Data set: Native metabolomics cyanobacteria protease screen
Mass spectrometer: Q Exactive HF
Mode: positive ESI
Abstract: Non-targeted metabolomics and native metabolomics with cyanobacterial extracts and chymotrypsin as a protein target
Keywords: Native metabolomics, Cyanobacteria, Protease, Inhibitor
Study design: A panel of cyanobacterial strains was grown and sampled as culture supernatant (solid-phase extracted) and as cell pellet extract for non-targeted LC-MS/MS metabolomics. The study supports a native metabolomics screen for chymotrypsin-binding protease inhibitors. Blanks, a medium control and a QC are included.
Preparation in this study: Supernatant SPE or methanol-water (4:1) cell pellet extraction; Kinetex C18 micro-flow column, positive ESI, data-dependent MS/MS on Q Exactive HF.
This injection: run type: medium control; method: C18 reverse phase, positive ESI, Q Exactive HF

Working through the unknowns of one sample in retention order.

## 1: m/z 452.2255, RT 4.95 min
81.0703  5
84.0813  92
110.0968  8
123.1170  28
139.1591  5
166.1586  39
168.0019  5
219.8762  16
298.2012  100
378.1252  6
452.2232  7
Best ion formula, uncertain: C21H35NNaO8+.
Peaks: 81.0703 C6H9+; 84.0813 C5H10N+; 110.0968 C7H12N+; 123.1170 C9H15+; 166.1586 C11H20N+; 452.2232 precursor

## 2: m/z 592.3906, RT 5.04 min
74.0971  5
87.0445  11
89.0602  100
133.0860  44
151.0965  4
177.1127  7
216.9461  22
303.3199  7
C26H58NO13+; most likely C26H54O13 as [M+NH4]+. No structure assigned.
Peaks: 87.0445 C4H7O2+; 89.0602 C4H9O2+; 133.0860 C6H13O3+; 177.1127 C8H17O4+
Structure candidates for C26H54O13 [M+NH4]+, most likely first: CCOCCOCCOCCOCCOCCOCCOCCOCCOCCOCCOCCOCCO (0.30); OCCOCCOCCOCCOCCOCCCCOCCOCCOCCOCCOCCOCCO (0.05); other (0.65)

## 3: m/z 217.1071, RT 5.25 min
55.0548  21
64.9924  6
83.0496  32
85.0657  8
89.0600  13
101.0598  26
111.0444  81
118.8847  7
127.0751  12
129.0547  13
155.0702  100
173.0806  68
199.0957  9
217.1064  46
Tentatively Lactone G (AA-DEG), O=C1CCCCC(=O)OCCOCCO1 (C10H16O5, [M+H]+).
Peaks: 55.0548 C4H7+; 83.0496 C5H7O+; 85.0657 C5H9O+; 89.0600 C4H9O2+; 101.0598 C5H9O2+; 111.0444 C6H7O2+; 127.0751 C7H11O2+ loss of C3H6O3; 129.0547 C6H9O3+ loss of C4H8O2; 155.0702 C8H11O3+ loss of C2H6O2; 173.0806 C8H13O4+ loss of C2H4O; 217.1064 precursor
Structure candidates for C10H16O5 [M+H]+, most likely first: Lactone G (AA-DEG), O=C1CCCCC(=O)OCCOCCO1 (0.61); other (0.39)

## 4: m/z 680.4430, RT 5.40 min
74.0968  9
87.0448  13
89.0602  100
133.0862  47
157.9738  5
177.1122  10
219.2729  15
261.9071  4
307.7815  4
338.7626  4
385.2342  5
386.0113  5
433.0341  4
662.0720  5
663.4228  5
[M+NH4]+ of C30H62O15; a weak lead is OCCOCCOCCOCCOCCOCCOCCCCOCCOCCOCCOCCOCCOCCOCCO or something close to it. Class: Organooxygen compounds.
Peaks: 87.0448 C4H7O2+; 89.0602 C4H9O2+; 133.0862 C6H13O3+; 177.1122 C8H17O4+
Structure candidates for C30H62O15 [M+NH4]+, most likely first: CCOCCOCCOCCOCCOCCOCCOCCOCCOCCOCCOCCOCCOCCOCCO (0.30); OCCOCCOCCOCCOCCOCCOCCCCOCCOCCOCCOCCOCCOCCOCCO (0.17); other (0.53)

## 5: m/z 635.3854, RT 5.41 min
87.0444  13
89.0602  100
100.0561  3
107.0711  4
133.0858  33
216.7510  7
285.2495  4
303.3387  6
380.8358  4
[M+H]+ of C28H58O15, probably HO-PEG14-OH, OCCOCCOCCOCCOCCOCCOCCOCCOCCOCCOCCOCCOCCOCCO. Class: Organooxygen compounds.
Peaks: 87.0444 C4H7O2+; 89.0602 C4H9O2+ from *CCOCCO; 133.0858 C6H13O3+ from *CCOCCOCCO
Structure candidates for C28H58O15 [M+H]+, most likely first: HO-PEG14-OH, OCCOCCOCCOCCOCCOCCOCCOCCOCCOCCOCCOCCOCCOCCO (0.81); other (0.19)

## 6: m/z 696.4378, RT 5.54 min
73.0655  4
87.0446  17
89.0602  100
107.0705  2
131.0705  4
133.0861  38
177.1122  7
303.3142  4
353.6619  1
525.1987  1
[M+NH4]+ of C30H62O16, probably HO-PEG15-OH, OCCOCCOCCOCCOCCOCCOCCOCCOCCOCCOCCOCCOCCOCCOCCO. Class: Organooxygen compounds.
Peaks: 73.0655 C4H9O+; 87.0446 C4H7O2+; 89.0602 C4H9O2+ from *CCOCCO; 133.0861 C6H13O3+ from *CCOCCOCCO; 177.1122 C8H17O4+ from *CCOCCOCCOCCO
Structure candidates for C30H62O16 [M+NH4]+, most likely first: HO-PEG15-OH, OCCOCCOCCOCCOCCOCCOCCOCCOCCOCCOCCOCCOCCOCCOCCO (0.74); other (0.26)

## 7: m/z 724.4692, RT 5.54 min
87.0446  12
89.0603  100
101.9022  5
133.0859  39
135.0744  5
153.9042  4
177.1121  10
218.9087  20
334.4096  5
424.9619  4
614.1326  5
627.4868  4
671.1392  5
Best ion formula, uncertain: C32H70NO16+.
Peaks: 87.0446 C4H7O2+; 89.0603 C4H9O2+; 133.0859 C6H13O3+; 177.1121 C8H17O4+
Structure candidates for C32H66O16 [M+NH4]+, most likely first: OCCOCCOCCOCCOCCOCCOCCOCCCCOCCOCCOCCOCCOCCOCCOCCO (in silico) (0.11); CCOCCOCCOCCOCCOCCOCCOCCOCCOCCOCCOCCOCCOCCOCCOCCO (0.04); other (0.85)

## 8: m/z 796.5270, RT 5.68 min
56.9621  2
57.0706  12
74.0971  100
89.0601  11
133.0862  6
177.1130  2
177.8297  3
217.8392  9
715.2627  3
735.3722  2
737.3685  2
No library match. No confident formula. Low-mass fragments fit 133.0862 C6H13O3+, 89.0601 C4H9O2+, 74.0971 C4H12N+.

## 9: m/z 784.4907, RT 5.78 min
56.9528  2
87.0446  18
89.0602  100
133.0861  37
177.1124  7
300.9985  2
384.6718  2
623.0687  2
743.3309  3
[M+NH4]+ of C34H70O18, probably HO-PEG17-OH, OCCOCCOCCOCCOCCOCCOCCOCCOCCOCCOCCOCCOCCOCCOCCOCCOCCO. Class: Organooxygen compounds.
Peaks: 87.0446 C4H7O2+; 89.0602 C4H9O2+ from *CCOCCO; 133.0861 C6H13O3+ from *CCOCCOCCO; 177.1124 C8H17O4+ from *CCOCCOCCOCCO
Structure candidates for C34H70O18 [M+NH4]+, most likely first: HO-PEG17-OH, OCCOCCOCCOCCOCCOCCOCCOCCOCCOCCOCCOCCOCCOCCOCCOCCOCCO (0.87); other (0.13)

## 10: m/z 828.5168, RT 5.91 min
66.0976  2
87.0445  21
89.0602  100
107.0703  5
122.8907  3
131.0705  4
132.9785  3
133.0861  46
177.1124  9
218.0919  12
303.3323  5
Tentatively OCCOCCOCCOCCOCCOCCOCCOCCOCCOCCOCCOCCOCCOCCOCCOCCOCCOCCO (C36H74O19, [M+NH4]+). Class: Organooxygen compounds.
Peaks: 87.0445 C4H7O2+; 89.0602 C4H9O2+; 107.0703 C4H11O3+; 131.0705 C6H11O3+; 133.0861 C6H13O3+; 177.1124 C8H17O4+
Structure candidates for C36H74O19 [M+NH4]+, most likely first: OCCOCCOCCOCCOCCOCCOCCOCCOCCOCCOCCOCCOCCOCCOCCOCCOCCOCCO (0.69); other (0.31)

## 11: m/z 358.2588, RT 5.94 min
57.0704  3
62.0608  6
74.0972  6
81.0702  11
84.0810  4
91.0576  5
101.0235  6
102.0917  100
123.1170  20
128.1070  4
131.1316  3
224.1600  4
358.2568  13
Best ion formula, uncertain: C19H36NO5+.
Peaks: 62.0608 C2H8NO+; 74.0972 C4H12N+; 81.0702 C6H9+; 101.0235 C4H5O3+; 102.0917 C5H12NO+; 123.1170 C9H15+; 358.2568 precursor
Structure candidates for C19H35NO5 [M+H]+, most likely first: CCCCOC(=O)CCC(=O)OC1CC(C)(C)N(CCO)C(C)(C)C1 (in silico) (0.12); other (0.88)

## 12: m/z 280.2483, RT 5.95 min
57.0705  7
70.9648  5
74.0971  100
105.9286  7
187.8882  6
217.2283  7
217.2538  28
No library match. No confident formula. Low-mass fragments fit 74.0971 C4H12N+, 57.0705 C4H9+.

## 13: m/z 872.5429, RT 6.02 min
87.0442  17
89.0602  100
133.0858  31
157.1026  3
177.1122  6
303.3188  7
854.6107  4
[M+NH4]+ of C38H78O20, probably OCCOCCOCCOCCOCCOCCOCCOCCOCCOCCOCCOCCOCCOCCOCCOCCOCCOCCOCCO. Class: Organooxygen compounds.
Peaks: 87.0442 C4H7O2+; 89.0602 C4H9O2+ from *CCOCCO; 133.0858 C6H13O3+ from *CCOCCOCCO; 177.1122 C8H17O4+ from *CCOCCOCCOCCO
Structure candidates for C38H78O20 [M+NH4]+, most likely first: OCCOCCOCCOCCOCCOCCOCCOCCOCCOCCOCCOCCOCCOCCOCCOCCOCCOCCOCCO (0.72); other (0.28)

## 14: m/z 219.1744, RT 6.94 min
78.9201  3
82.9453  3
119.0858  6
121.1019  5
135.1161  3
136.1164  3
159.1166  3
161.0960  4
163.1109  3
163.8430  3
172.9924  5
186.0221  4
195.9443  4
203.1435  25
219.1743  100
C15H23O+; most likely C15H22O as [M+H]+. No structure assigned.
Peaks: 119.0858 C9H11+; 121.1019 C9H13+ loss of C6H10O; 159.1166 C12H15+ loss of C3H8O; 161.0960 C11H13O+ loss of C4H10; 203.1435 C14H19O+ loss of CH4; 219.1743 precursor

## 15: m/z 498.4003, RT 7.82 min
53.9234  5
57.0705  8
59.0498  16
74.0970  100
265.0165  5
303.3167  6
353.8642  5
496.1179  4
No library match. No confident formula. Low-mass fragments fit 74.0970 C4H12N+, 57.0705 C4H9+.

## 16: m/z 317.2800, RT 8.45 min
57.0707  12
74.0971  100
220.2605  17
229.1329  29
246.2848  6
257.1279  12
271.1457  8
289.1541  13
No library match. Tentative formulas, best first: C17H37N2O3+, score 0.13. Low-mass fragments fit 74.0971 C4H12N+.

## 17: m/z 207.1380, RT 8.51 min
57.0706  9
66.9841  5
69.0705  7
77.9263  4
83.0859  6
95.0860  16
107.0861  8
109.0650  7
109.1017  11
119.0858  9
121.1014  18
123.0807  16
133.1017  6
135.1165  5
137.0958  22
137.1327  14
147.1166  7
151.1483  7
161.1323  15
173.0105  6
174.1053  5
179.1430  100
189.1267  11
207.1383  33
C13H19O2+; most likely C13H20O3 as [M+H-H2O]+. No structure assigned. This scan alone may not settle the call.
Peaks: 57.0706 C4H9+; 69.0705 C5H9+; 83.0859 C6H11+; 95.0860 C7H11+; 107.0861 C8H11+; 109.0650 C7H9O+ loss of C6H10O; 109.1017 C8H13+ loss of C5H6O2; 119.0858 C9H11+ loss of C4H8O2; 121.1014 C9H13+ loss of C4H6O2; 123.0807 C8H11O+ loss of C5H8O; 133.1017 C10H13+ loss of C3H6O2; 135.1165 C10H15+ loss of C3H4O2; 137.0958 C9H13O+ loss of C4H6O; 137.1327 C10H17+ loss of C3H2O2; 147.1166 C11H15+ loss of C2H4O2; 151.1483 C11H19+ loss of C2O2; 161.1323 C12H17+ loss of CH2O2; 179.1430 C12H19O+ loss of CO; 207.1383 precursor

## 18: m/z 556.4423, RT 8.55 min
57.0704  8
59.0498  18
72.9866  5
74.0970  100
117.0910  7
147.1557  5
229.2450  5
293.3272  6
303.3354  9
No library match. No confident formula. Low-mass fragments fit 117.0910 C6H13O2+, 74.0970 C4H12N+, 57.0704 C4H9+.

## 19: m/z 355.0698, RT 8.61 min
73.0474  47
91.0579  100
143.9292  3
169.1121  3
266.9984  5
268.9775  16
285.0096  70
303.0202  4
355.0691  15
Likely siloxane background ion.
